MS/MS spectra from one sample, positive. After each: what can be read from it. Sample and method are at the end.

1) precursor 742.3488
83.050: 13 [C5H7O+]
137.096: 3
155.107: 9 [C9H15O2+]
165.091: 20 [C10H13O2+]
183.101: 32 [C10H15O3+]
201.112: 100 [C10H17O4+]
265.142: 3
283.153: 11 [C15H23O5+]
301.163: 13 [C15H25O6+]
401.216: 2
Ion formula probably C32H56NO18+. This ion alone may not settle the call. Estimated probability 0.83. RT 4.6 min.

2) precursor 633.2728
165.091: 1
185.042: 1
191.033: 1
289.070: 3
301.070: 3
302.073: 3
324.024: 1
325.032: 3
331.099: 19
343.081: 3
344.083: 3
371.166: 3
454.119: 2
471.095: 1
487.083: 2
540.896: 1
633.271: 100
Ion formula probably C32H42NO12+. What was isolated is the M+1 isotope of that ion. Estimated probability 0.61. RT 4.4 min.

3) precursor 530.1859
82.913: 4
123.044: 30 [C7H7O2+]
139.039: 100 [C7H7O3+]
147.044: 4 [C9H7O2+]
165.055: 8 [C9H9O3+]
173.044: 10 [C7H9O5+]
184.029: 5
208.096: 9 [C11H14NO3+]
255.067: 4
263.208: 5
273.075: 67 [C15H13O5+]
291.085: 31
301.869: 5
323.124: 8
329.086: 7 [C14H17O9+]
334.814: 8
334.851: 13
422.042: 5
Ion formula probably C23H32NO13+. This ion alone may not settle the call. Estimated probability 0.86. RT 3.7 min.

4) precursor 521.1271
82.904: 5
151.000: 8 [C5H4NaO4+]
181.011: 18 [C6H6NaO5+]
223.064: 5
271.711: 7
295.057: 6 [C15H12NaO5+]
313.068: 15 [C15H14NaO6+]
334.969: 12
335.008: 10
423.252: 6
423.357: 5
468.170: 5
471.088: 35
489.099: 8 [C21H22NaO12+]
521.126: 100 [C22H26NaO13+ (precursor)]
Ion formula probably C22H26NaO13+. Estimated probability 0.60. RT 2.1 min.

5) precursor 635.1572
88.928: 2
103.135: 2
201.037: 6 [C6H10NaO6+]
289.070: 25
339.140: 16 [C15H24NaO7+]
424.729: 3
463.158: 3
466.677: 3
489.099: 5 [C21H22NaO12+]
635.158: 100 [C27H32NaO16+ (precursor)]
Ion formula probably C27H32NaO16+. Estimated probability 0.73. RT 4.0 min.

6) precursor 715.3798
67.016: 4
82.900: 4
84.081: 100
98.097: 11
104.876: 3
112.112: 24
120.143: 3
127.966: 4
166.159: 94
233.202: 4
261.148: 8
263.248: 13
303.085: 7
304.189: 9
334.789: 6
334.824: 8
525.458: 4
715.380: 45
Candidate ion formulas, none certain: C38H55N2O11+ (score 0.15, explains 69%). Low-mass fragments fit 166.159 C11H20N+, 112.112 C7H14N+, 98.097 C6H12N+, 84.081 C5H10N+. Possible markers: 84.081 (lysine or pipecolate immonium). RT 4.1 min.

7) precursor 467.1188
123.044: 27 [C7H7O2+]
139.039: 100 [C7H7O3+]
147.044: 2
151.039: 3
163.038: 2
165.055: 7 [C9H9O3+]
179.034: 2
273.075: 15 [C15H13O5+]
287.124: 4
291.087: 6 [C15H15O6+]
334.882: 3
449.178: 4
[M+H]+ of C21H22O12; a weak lead is Epicatechin-7-glucuronide, O=C(O)C1OC(Oc2cc(O)c3c(c2)OC(c2ccc(O)c(O)c2)C(O)C3)C(O)C(O)C1O or something close to it. Estimated probability 0.51. RT 3.4 min.

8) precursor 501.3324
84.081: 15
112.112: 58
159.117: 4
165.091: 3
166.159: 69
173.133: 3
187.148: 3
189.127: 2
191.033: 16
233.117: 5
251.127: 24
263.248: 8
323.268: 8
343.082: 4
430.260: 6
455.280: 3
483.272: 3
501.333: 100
Candidate ion formulas, none certain: C29H45N2O5+ (score 0.43, explains 93%). Low-mass fragments fit 166.159 C11H20N+, 159.117 C12H15+, 112.112 C7H14N+, 84.081 C5H10N+. Possible markers: 84.081 (lysine or pipecolate immonium). RT 4.5 min.

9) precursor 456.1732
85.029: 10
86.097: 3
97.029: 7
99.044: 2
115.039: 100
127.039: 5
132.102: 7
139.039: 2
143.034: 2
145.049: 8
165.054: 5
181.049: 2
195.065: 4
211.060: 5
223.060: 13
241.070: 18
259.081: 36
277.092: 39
Low-mass fragments fit 115.039 C5H7O3+, 97.029 C5H5O2+, 85.029 C4H5O2+. RT 1.9 min.

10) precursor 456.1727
69.034: 3
85.029: 10 [C4H5O2+]
86.097: 16
97.029: 7 [C5H5O2+]
99.044: 3
115.039: 100 [C5H7O3+]
117.054: 2
127.039: 5 [C6H7O3+]
132.102: 51
145.049: 10 [C6H9O4+]
157.050: 2
165.054: 6 [C9H9O3+]
195.065: 4 [C10H11O4+]
211.060: 8 [C10H11O5+]
223.060: 12 [C11H11O5+]
241.070: 22 [C11H13O6+]
259.081: 42 [C11H15O7+]
277.092: 45 [C11H17O8+]
Ion formula C17H30NO13+; adduct and structure open. A better scan would help confirm this. Estimated probability 0.90. RT 2.3 min.

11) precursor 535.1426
71.939: 3
87.924: 4
137.060: 5 [C8H9O2+]
151.000: 22 [C5H4NaO4+]
177.054: 5
181.010: 34 [C6H6NaO5+]
199.021: 5 [C6H8NaO6+]
211.179: 4
295.057: 17 [C15H12NaO5+]
313.069: 18 [C15H14NaO6+]
329.652: 4
443.098: 6 [C22H19O10+]
471.089: 100
503.114: 10 [C22H24NaO12+]
535.141: 52 [C23H28NaO13+ (precursor)]
Ion formula probably C23H28NaO13+. Estimated probability 0.88. RT 3.7 min.

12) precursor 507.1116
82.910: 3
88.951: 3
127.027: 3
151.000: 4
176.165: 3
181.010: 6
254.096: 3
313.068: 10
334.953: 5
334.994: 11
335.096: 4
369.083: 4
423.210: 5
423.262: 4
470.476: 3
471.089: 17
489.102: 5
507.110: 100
Ion formula probably C21H24NaO13+. RT 2.0 min.

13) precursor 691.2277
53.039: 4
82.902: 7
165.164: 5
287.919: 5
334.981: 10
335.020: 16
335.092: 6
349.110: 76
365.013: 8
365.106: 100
Candidate ion formulas, none certain: C24H44NaO21+ (score 0.65, explains 88%). The first would be C24H44O21 as [M+Na]+. Under C24H44NaO21+: assigned ions: 365.106 C12H22NaO11+, 349.110 C12H22NaO10+, 335.092 C20H15O5+, 165.164 C12H21+, 53.039 C4H5+. RT 1.9 min.

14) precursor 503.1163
85.029: 4 [C4H5O2+]
97.029: 3 [C5H5O2+]
137.060: 26 [C8H9O2+]
163.075: 5 [C10H11O2+]
187.075: 9 [C12H11O2+]
201.090: 4 [C13H13O2+]
213.037: 10 [C7H10NaO6+]
217.086: 5 [C13H13O3+]
311.127: 9
313.067: 4
323.127: 13
325.143: 6
334.829: 8
334.865: 4
341.061: 4
341.138: 9
365.083: 14 [C15H18NaO9+]
503.115: 100 [C22H24NaO12+ (precursor)]
Ion formula probably C22H24NaO12+. Estimated probability 0.82. RT 3.7 min.

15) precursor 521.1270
82.912: 4
151.000: 14 [C5H4NaO4+]
155.031: 6 [C5H8NaO4+]
176.194: 4
181.011: 27 [C6H6NaO5+]
224.738: 5
247.079: 5 [C8H16NaO7+]
295.057: 12 [C15H12NaO5+]
313.067: 13 [C15H14NaO6+]
321.714: 5
334.876: 16
334.934: 4
351.882: 4
471.091: 49
489.097: 5
503.116: 17 [C22H24NaO12+]
521.126: 100 [C22H26NaO13+ (precursor)]
Ion formula probably C22H26NaO13+. Estimated probability 0.60. RT 3.4 min.

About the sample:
Species: Ilex verticillata
Mass spectrometer: Orbitrap Fusion
Setting: botanical garden, adult live plants
Material: leaf
Data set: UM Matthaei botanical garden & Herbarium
